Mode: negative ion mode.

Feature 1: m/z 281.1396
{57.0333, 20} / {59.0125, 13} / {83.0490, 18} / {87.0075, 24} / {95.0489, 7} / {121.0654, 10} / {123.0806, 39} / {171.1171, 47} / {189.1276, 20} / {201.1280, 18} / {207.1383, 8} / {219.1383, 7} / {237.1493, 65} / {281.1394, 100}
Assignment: Precursor loses CO2 to 237.1493, C2H2O3 to 207.1383. CE 27.5.

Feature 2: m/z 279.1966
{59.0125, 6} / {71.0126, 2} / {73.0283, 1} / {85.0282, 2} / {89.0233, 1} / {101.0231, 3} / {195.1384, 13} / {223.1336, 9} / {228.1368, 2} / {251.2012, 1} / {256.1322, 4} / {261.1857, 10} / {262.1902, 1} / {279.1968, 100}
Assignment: Precursor loses H2O to 261.1857, CO to 251.2012, C4H8 to 223.1336. Tentative formulas, best first: C17H27O3- (43% of fragment height). Top candidate: [M-H]- of C17H28O3. If C17H27O3-: peaks explained: 261.1857 C17H25O2-, 251.2012 C16H27O2-, 223.1336 C13H19O3-, 195.1384 C12H19O2-. CE 27.5.

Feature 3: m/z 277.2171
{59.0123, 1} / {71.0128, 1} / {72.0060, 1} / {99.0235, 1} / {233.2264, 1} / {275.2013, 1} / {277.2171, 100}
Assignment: Composition C18H29O2-; not identified further. CE 27.5.
